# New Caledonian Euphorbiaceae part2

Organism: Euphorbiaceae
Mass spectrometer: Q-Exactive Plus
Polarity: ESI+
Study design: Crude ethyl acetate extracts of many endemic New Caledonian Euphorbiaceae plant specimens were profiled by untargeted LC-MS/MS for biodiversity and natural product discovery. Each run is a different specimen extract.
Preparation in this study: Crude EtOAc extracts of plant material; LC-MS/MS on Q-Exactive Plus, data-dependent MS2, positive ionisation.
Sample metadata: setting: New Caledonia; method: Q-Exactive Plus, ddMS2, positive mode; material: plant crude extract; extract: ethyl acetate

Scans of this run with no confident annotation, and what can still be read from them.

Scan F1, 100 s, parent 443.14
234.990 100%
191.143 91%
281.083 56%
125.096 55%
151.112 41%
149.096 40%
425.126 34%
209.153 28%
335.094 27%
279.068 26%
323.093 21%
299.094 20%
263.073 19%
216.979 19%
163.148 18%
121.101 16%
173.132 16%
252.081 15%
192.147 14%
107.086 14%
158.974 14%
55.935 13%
By mass alone: 173.132 C13H17+, 163.148 C12H19+, 151.112 C10H15O+, 149.096 C10H13O+, 125.096 C8H13O+, 121.101 C9H13+, 107.086 C8H11+. No formula scored well. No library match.

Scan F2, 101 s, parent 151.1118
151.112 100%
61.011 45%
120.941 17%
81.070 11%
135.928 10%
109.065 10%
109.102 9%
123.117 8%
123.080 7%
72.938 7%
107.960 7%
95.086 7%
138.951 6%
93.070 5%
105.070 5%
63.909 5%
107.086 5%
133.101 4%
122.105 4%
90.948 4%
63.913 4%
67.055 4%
By mass alone: 133.101 C10H13+, 123.117 C9H15+, 123.080 C8H11O+, 109.102 C8H13+, 109.065 C7H9O+, 107.086 C8H11+, 105.070 C8H9+, 95.086 C7H11+, 93.070 C7H9+, 81.070 C6H9+. No formula scored well. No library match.

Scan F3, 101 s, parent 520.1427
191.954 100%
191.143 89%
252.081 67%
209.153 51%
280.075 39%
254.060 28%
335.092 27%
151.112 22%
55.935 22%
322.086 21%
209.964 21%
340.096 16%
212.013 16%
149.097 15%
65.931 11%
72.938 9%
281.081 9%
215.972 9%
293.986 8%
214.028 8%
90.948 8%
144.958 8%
By mass alone: 151.112 C10H15O+, 149.097 C10H13O+. No formula scored well. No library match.

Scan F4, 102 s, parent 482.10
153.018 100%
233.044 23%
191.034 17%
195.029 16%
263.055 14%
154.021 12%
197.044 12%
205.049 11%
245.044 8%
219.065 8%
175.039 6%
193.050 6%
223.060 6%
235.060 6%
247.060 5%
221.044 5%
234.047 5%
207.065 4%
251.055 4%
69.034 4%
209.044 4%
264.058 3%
Ion formula probably C21H21O13+. The selected precursor is its M+1 isotope peak. Confidence 0.63.

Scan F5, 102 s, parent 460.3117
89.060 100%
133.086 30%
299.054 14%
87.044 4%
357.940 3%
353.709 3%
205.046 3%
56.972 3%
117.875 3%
By mass alone: 133.086 C6H13O3+, 89.060 C4H9O2+. No formula scored well. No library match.

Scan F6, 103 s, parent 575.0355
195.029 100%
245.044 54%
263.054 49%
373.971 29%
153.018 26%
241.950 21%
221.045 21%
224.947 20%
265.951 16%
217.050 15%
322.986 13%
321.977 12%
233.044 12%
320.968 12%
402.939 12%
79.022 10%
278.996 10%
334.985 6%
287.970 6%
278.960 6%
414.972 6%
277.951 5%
Reads as inorganic or metal-containing ion. This scan alone may not settle the call. Confidence 0.78.

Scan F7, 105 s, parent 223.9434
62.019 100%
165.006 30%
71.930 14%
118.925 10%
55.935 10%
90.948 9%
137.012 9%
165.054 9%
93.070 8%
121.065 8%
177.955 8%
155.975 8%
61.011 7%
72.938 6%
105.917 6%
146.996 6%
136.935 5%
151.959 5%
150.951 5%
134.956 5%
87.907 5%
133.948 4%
Reads as inorganic or metal-containing ion. Confidence 0.80.

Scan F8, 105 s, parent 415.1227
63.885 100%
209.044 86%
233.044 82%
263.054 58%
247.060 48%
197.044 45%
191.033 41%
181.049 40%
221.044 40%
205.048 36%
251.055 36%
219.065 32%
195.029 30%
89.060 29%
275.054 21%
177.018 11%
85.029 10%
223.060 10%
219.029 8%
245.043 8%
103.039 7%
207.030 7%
By mass alone: 103.039 C4H7O3+, 89.060 C4H9O2+, 85.029 C4H5O2+. No formula scored well. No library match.

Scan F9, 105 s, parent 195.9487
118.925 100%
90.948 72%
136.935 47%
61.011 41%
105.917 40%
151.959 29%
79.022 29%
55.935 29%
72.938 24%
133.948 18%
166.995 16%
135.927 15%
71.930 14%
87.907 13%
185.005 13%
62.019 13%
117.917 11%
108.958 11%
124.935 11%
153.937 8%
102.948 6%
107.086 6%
Reads as inorganic or metal-containing ion. Confidence 0.80.

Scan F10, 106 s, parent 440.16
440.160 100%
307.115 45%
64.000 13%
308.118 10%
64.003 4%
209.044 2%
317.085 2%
Ion formula probably C19H28NaO10+. The selected precursor is its M+1 isotope peak. Confidence 0.58.

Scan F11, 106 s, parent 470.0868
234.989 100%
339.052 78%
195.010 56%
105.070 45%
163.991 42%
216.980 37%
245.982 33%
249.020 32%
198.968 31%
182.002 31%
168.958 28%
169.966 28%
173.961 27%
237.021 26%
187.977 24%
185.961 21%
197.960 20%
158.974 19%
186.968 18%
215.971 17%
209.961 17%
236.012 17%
Probably not a sample metabolite as such: iron adduct ion, FeC16H29NO9Cl+. Confidence 0.73.

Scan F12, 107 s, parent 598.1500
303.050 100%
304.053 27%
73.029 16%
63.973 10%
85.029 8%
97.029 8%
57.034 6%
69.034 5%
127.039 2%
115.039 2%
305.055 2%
By mass alone: 97.029 C5H5O2+, 85.029 C4H5O2+, 73.029 C3H5O2+. No formula scored well. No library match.

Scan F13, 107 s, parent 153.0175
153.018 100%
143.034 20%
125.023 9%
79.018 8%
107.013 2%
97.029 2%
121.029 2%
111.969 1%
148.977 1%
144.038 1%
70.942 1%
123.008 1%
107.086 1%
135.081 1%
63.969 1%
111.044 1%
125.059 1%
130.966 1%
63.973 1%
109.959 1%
By mass alone: 125.023 C6H5O3+, 97.029 C5H5O2+, 79.018 C5H3O+. No formula scored well. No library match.

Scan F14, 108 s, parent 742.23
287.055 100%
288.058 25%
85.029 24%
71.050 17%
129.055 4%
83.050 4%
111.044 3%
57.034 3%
Ion formula probably C33H41O19+. The selected precursor is its M+1 isotope peak. Confidence 0.67.

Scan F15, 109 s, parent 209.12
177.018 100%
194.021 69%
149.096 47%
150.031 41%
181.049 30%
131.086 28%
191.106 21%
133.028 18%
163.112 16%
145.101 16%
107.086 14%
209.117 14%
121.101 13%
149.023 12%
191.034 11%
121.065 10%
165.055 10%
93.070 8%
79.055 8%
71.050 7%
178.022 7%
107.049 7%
No formula scored well. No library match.

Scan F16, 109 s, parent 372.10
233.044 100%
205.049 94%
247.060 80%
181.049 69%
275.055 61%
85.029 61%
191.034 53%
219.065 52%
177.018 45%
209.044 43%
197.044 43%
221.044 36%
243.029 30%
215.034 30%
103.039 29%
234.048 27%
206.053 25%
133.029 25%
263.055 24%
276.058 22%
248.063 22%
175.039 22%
Tentatively COc1c(O)cc2c(c1O)C1OC(COC(C)=O)C(O)C(O)C1OC2=O or a related isomer (C16H18O10, [M+H]+). The selected precursor is its M+1 isotope peak. Confidence 0.50.

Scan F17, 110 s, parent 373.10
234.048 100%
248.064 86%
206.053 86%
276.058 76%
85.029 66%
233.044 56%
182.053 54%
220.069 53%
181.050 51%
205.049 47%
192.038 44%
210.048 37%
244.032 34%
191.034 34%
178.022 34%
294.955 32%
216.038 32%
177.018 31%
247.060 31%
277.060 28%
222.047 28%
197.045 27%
Probably not a sample metabolite as such: calcium adduct ion, CaC15H25O6S+. Confidence 0.66.

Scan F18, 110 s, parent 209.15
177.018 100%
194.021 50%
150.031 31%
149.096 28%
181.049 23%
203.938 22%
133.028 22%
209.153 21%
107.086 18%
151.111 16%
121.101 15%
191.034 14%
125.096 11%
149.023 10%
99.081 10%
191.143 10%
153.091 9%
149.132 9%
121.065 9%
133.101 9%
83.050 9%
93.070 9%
By mass alone: 99.081 C6H11O+. No formula scored well. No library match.

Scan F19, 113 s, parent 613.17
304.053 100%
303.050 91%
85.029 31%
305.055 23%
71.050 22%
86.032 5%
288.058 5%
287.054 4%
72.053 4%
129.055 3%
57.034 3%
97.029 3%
By mass alone: 85.029 C4H5O2+, 71.050 C4H7O+. No formula scored well. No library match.

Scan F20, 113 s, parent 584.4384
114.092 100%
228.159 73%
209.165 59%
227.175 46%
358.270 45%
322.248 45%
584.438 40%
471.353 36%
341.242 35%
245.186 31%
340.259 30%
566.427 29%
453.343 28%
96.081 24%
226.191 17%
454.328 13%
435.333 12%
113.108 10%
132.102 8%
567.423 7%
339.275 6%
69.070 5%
By mass alone: 132.102 C6H14NO2+, 114.092 C6H12NO+, 113.108 C6H13N2+, 96.081 C6H10N+. No formula scored well. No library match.

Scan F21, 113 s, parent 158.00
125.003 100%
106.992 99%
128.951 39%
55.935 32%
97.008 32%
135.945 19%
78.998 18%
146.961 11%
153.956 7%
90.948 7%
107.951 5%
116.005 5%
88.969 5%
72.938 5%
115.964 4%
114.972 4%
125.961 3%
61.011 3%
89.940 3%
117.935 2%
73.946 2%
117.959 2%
Reads as inorganic or metal-containing ion. Confidence 0.80.

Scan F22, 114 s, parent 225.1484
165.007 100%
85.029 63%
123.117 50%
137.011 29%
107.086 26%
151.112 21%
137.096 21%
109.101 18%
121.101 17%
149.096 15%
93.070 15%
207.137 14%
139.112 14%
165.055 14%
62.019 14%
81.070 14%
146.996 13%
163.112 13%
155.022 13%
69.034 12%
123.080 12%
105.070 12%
By mass alone: 163.112 C11H15O+, 151.112 C10H15O+, 149.096 C10H13O+, 139.112 C9H15O+, 137.096 C9H13O+, 123.117 C9H15+, 123.080 C8H11O+, 121.101 C9H13+, 109.101 C8H13+, 107.086 C8H11+, 105.070 C8H9+, 93.070 C7H9+, 85.029 C4H5O2+, 81.070 C6H9+, 69.034 C4H5O+. No formula scored well. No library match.
